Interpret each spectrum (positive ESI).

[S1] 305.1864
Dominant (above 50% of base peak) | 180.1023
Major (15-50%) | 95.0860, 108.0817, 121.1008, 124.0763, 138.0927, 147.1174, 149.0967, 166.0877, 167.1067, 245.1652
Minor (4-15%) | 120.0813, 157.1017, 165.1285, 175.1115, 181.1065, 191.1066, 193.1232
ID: The ion is C17H25N2O3+. This scan alone may not settle the call. It comes off at 3.6 min.
Annotated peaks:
  245.1652: C15H21N2O+ loss of C2H4O2
  193.1232: C12H17O2+
  191.1066: C12H15O2+
  180.1023: C10H14NO2+
  167.1067: C10H15O2+
  166.0877: C9H12NO2+
  165.1285: C11H17O+
  157.1017: C12H13+
  149.0967: C10H13O+
  147.1174: C11H15+
  138.0927: C8H12NO+
  124.0763: C7H10NO+
  120.0813: C8H10N+
  108.0817: C7H10N+
  95.0860: C7H11+

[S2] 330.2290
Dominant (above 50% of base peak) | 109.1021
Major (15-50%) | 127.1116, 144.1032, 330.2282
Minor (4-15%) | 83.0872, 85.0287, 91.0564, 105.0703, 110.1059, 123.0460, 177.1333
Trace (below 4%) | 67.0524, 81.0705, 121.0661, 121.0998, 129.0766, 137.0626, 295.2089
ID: C17H32NO5+; most likely C17H31NO5 as [M+H]+. No structure assigned. It comes off at 3.7 min.
Annotated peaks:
  330.2282: precursor
  144.1032: C7H14NO2+
  127.1116: C8H15O+
  109.1021: C8H13+
  105.0703: C8H9+
  85.0287: C4H5O2+

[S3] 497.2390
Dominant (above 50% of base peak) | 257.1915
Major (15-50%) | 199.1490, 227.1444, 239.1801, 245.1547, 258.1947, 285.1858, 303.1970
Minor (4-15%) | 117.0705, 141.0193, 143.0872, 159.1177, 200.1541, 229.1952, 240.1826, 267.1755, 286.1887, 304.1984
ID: C25H37O10+; most likely C25H36O10 as [M+H]+. No structure assigned. It comes off at 3.8 min.
Annotated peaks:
  303.1970: C19H27O3+
  285.1858: C19H25O2+
  267.1755: C19H23O+
  257.1915: C18H25O+
  245.1547: C16H21O2+
  239.1801: C18H23+
  229.1952: C17H25+
  227.1444: C16H19O+
  199.1490: C15H19+
  159.1177: C12H15+
  141.0193: C6H5O4+
  117.0705: C9H9+

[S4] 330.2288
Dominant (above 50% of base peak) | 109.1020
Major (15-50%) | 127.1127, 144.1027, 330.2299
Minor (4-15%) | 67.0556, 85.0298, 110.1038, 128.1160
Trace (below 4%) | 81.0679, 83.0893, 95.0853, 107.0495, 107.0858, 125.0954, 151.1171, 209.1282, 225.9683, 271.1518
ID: C17H32NO5+; most likely C17H31NO5 as [M+H]+. No structure assigned. Likely class: Fatty Acyls. This scan alone may not settle the call. It comes off at 3.8 min.
Annotated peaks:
  330.2299: precursor
  144.1027: C7H14NO2+
  127.1127: C8H15O+
  109.1020: C8H13+
  85.0298: C4H5O2+

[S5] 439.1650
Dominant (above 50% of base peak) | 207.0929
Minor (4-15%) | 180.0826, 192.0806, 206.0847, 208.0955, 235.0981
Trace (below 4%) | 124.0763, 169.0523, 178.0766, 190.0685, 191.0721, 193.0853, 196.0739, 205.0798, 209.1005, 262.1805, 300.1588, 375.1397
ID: [M+H]+ of C22H23ClN6O2; a weak lead is CC(O)CCc1nc(Cl)c(CO)n1Cc1ccc(-c2ccccc2-c2nn[nH]n2)cc1 or something close to it. It comes off at 3.9 min.
Annotated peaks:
  207.0929: C14H11N2+
  192.0806: C8H15ClNO2+
  180.0826: C13H10N+
Candidates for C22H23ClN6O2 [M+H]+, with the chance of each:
  CC(O)CCc1nc(Cl)c(CO)n1Cc1ccc(-c2ccccc2-c2nn[nH]n2)cc1 0.41
  CCCC(O)c1nc(Cl)c(CO)n1Cc1ccc(-c2ccccc2-c2nn[nH]n2)cc1 0.06
  something else 0.53

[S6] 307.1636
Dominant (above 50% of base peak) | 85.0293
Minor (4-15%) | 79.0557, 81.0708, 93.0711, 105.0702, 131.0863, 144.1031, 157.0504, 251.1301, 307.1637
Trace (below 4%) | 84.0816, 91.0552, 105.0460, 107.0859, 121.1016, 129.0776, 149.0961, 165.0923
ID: Ion formula probably C14H24N2NaO4+. Likely class: Carboxylic acids and derivatives. This ion alone may not settle the call. It comes off at 3.9 min.
Annotated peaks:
  307.1637: precursor
  251.1301: C14H19O4+ loss of H5N2Na
  157.0504: C7H9O4+
  144.1031: C7H14NO2+
  131.0863: C10H11+
  105.0702: C8H9+
  93.0711: C7H9+
  85.0293: C4H5O2+
  81.0708: C6H9+

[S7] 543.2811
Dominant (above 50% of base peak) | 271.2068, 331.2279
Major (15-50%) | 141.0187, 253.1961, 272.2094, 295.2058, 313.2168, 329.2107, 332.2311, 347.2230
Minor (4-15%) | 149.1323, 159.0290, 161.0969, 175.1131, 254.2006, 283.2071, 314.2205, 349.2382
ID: [M+H]+ of C27H42O11; a weak lead is Cortolone-3-glucuronide, CC12CC(OC3OC(C(=O)O)C(O)C(O)C3O)CCC1CCC1C2C(=O)CC2(C)C1CCC2(O)C(O)CO or something close to it. It comes off at 3.9 min.
Annotated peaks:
  349.2382: C21H33O4+
  347.2230: C21H31O4+
  331.2279: C21H31O3+
  313.2168: C21H29O2+
  295.2058: C21H27O+
  283.2071: C20H27O+
  271.2068: C19H27O+
  253.1961: C19H25+
  175.1131: C12H15O+
  161.0969: C11H13O+
  159.0290: C6H7O5+
  149.1323: C11H17+
  141.0187: C6H5O4+
Candidates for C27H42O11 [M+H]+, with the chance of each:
  CC12CCC(OC3OC(C(=O)O)C(O)C(O)C3O)CC1CCC1C2C(=O)CC2(C)C1CCC2(O)C(O)CO 0.23
  Cortolone-3-glucuronide, CC12CC(OC3OC(C(=O)O)C(O)C(O)C3O)CCC1CCC1C2C(=O)CC2(C)C1CCC2(O)C(O)CO 0.13
  CC12CCC(O)CC1CCC1C2C(O)CC2(C)C1CCC2(O)C(=O)COC1OC(C(=O)O)C(O)C(O)C1O 0.05
  something else 0.59

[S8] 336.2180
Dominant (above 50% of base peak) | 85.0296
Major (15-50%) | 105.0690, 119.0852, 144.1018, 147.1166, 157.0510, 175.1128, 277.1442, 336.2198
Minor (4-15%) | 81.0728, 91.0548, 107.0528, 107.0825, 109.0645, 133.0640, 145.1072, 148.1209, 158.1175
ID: A weak lead: CAR 12:4, C19H29NO4, [M+H]+. It comes off at 4.2 min.
Annotated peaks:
  336.2198: precursor
  277.1442: C16H21O4+ loss of C3H9N
  175.1128: C12H15O+
  158.1175: C8H16NO2+
  157.0510: C7H9O4+
  147.1166: C11H15+
  144.1018: C7H14NO2+
  119.0852: C9H11+
  109.0645: C7H9O+
  91.0548: C7H7+
  85.0296: C4H5O2+

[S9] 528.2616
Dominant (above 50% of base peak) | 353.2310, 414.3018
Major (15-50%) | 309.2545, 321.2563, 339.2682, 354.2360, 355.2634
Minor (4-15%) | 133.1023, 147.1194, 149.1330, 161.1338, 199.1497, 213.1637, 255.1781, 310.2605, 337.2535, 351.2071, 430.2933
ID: C26H42NO8S+; most likely C26H41NO8S as [M+H]+. No structure assigned. Likely class: Steroids and steroid derivatives. This scan alone may not settle the call. It comes off at 4.4 min.
Annotated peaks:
  355.2634: C24H35O2+
  353.2310: C24H33S+
  351.2071: C19H29NO5+•
  339.2682: C24H35O+
  337.2535: C24H33O+
  255.1781: C15H27OS+
  213.1637: C16H21+
  199.1497: C15H19+
  161.1338: C12H17+
  149.1330: C11H17+
  133.1023: C10H13+

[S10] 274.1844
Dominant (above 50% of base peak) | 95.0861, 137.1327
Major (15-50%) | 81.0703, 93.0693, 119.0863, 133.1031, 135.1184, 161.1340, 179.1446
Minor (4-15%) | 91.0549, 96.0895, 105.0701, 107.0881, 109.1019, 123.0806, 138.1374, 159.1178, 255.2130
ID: Ion formula probably C14H28NO2S+. It comes off at 4.7 min.
Annotated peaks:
  179.1446: C12H19O+ loss of C2H9NOS
  161.1340: C12H17+
  159.1178: C12H15+
  137.1327: C10H17+
  135.1184: C10H15+
  123.0806: C8H11O+
  119.0863: C9H11+
  109.1019: C8H13+
  105.0701: C8H9+
  95.0861: C7H11+
  93.0693: C7H9+
  91.0549: C7H7+
  81.0703: C6H9+

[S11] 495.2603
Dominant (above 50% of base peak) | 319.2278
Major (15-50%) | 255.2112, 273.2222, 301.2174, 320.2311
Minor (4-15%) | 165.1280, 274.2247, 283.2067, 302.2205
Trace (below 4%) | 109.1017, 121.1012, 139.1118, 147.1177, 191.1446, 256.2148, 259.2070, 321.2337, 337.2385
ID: Ion formula probably C26H39O9+. It comes off at 5.0 min.
Annotated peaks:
  319.2278: C20H31O3+
  301.2174: C20H29O2+
  283.2067: C20H27O+
  273.2222: C19H29O+
  255.2112: C19H27+
  165.1280: C11H17O+
Candidates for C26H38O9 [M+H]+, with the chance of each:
  CC12CCC3C(CCC4C(C)(C(=O)OC5OC(C(=O)O)C(O)C(O)C5O)CCCC34C)(CC1=O)C2 (in silico) 0.11
  something else 0.89

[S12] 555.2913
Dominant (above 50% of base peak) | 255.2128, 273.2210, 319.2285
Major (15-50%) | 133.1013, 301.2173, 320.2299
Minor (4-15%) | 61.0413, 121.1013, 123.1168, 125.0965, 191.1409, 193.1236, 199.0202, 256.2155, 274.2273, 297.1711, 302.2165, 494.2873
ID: Fragments with one fitting formula: 133.1013 C10H13+, 123.1168 C9H15+, 121.1013 C9H13+. It comes off at 5.0 min.

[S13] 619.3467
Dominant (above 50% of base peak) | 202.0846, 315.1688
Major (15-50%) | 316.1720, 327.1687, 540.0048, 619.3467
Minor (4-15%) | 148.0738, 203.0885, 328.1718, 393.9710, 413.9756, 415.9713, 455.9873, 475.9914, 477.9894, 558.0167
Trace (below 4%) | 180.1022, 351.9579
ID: [M+Na]+ of C33H48N4O6, probably Stercobilinogen, CCC1C(=O)NC(Cc2[nH]c(Cc3[nH]c(CC4NC(=O)C(C)C4CC)c(C)c3CCC(=O)O)c(CCC(=O)O)c2C)C1C. It comes off at 5.3 min.
Annotated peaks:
  619.3467: precursor
  202.0846: C10H13NNaO2+
  148.0738: C7H11NNaO+
Candidates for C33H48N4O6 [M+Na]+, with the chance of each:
  Stercobilinogen, CCC1C(=O)NC(Cc2[nH]c(Cc3[nH]c(CC4NC(=O)C(C)C4CC)c(C)c3CCC(=O)O)c(CCC(=O)O)c2C)C1C 0.71
  something else 0.29

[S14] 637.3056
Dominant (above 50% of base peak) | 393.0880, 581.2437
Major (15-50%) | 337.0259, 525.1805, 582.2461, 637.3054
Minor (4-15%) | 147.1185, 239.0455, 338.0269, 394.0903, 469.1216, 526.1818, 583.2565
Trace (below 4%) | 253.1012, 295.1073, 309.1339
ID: Ion formula probably C33H51O8P2+. It comes off at 8.2 min.
Annotated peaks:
  637.3054: precursor
  581.2437: C29H43O8P2+ loss of C4H8
  525.1805: C25H35O8P2+
  469.1216: C21H27O8P2+
  393.0880: C15H23O8P2+
  239.0455: C4H17O7P2+
  147.1185: C11H15+

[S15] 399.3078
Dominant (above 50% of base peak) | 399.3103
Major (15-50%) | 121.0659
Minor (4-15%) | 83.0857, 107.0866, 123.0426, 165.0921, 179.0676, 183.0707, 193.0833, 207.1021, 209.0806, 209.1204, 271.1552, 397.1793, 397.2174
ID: Fragments with one fitting formula: 121.0659 C8H9O+, 107.0866 C8H11+, 83.0857 C6H11+. It comes off at 10.1 min.

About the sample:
Organism: Homo sapiens
Mass spectrometer: maXis
Material: urine
Treatment: storage in fridge for 24 hours
Title: Urine Storage Study 5.16.22
Tags: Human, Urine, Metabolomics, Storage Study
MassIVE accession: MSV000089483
